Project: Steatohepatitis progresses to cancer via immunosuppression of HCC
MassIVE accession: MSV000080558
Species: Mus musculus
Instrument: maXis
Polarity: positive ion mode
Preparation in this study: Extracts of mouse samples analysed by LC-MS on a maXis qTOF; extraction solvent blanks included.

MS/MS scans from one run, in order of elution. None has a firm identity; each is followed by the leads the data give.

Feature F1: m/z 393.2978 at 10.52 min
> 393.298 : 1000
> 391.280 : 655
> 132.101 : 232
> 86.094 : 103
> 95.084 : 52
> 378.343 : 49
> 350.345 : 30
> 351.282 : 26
Tentative composition C22H42NaO4+.

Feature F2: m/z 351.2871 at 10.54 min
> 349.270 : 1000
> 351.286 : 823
The ion is C20H40NaO3+. Another ion of the same compound would help confirm this.

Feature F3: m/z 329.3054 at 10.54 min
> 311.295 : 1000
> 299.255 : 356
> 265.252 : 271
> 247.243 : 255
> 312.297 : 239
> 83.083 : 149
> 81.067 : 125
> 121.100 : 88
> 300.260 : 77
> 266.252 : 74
The ion is C20H41O3+. This scan alone may not settle the call.

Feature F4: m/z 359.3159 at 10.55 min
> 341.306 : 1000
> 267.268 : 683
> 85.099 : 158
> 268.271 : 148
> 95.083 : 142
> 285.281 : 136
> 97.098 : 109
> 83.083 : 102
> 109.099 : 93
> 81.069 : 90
The ion is C21H43O4+. This scan alone may not settle the call.

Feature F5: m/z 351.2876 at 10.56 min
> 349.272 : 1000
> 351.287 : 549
The ion is C20H40NaO3+. Another ion of the same compound would help confirm this.

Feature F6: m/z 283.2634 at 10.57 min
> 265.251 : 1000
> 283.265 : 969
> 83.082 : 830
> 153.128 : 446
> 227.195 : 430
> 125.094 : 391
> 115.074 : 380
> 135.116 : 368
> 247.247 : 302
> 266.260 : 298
Losses from the precursor: H2O to 265.251. No formula scored well. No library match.

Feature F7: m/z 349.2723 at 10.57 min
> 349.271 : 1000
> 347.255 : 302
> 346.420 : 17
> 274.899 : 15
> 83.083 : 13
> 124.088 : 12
Tentative composition C22H37O3+. This scan alone may not settle the call.

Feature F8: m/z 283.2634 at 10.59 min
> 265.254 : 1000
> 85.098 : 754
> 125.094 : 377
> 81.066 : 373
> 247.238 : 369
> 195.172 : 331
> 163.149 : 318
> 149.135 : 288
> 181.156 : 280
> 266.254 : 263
The ion is C18H35O2+. Much of the strong signal is not assigned to this ion.
